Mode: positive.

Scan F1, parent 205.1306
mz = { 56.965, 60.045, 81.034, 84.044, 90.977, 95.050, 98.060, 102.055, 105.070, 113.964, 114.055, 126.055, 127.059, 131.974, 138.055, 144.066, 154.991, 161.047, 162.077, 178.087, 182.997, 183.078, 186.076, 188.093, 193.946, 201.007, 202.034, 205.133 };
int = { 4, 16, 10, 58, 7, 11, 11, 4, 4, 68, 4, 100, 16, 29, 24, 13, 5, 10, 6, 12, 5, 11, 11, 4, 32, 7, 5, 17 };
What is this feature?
Low-mass fragments fit 144.066 C6H10NO3+, 98.060 C5H8NO+, 95.050 C6H7O+, 84.044 C4H6NO+, 81.034 C5H5O+. Retention 2.1 min.

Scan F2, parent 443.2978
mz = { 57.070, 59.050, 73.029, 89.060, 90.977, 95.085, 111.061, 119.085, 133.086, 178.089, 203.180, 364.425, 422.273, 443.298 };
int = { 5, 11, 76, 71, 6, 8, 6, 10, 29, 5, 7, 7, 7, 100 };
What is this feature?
Candidate ion formulas, none certain: C22H44NaO7+ (score 0.55, explains 75%). The first would be C22H44O7 as [M+Na]+. If C22H44NaO7+: fragments: 203.180 C15H23+, 133.086 C6H13O3+, 119.085 C9H11+, 95.085 C7H11+, 89.060 C4H9O2+, 73.029 C3H5O2+, 59.050 C3H7O+, 57.070 C4H9+. Retention 2.2 min.

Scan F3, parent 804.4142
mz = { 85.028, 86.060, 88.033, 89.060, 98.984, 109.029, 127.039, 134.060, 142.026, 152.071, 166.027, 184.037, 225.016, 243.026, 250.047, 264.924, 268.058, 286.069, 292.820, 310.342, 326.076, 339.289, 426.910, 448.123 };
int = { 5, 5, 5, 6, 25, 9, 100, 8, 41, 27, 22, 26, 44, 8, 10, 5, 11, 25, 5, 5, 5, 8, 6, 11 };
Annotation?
Low-mass fragments fit 152.071 C8H10NO2+, 127.039 C6H7O3+, 109.029 C6H5O2+, 89.060 C4H9O2+. Retention 2.3 min.

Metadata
Acquired on: Q Exactive
Study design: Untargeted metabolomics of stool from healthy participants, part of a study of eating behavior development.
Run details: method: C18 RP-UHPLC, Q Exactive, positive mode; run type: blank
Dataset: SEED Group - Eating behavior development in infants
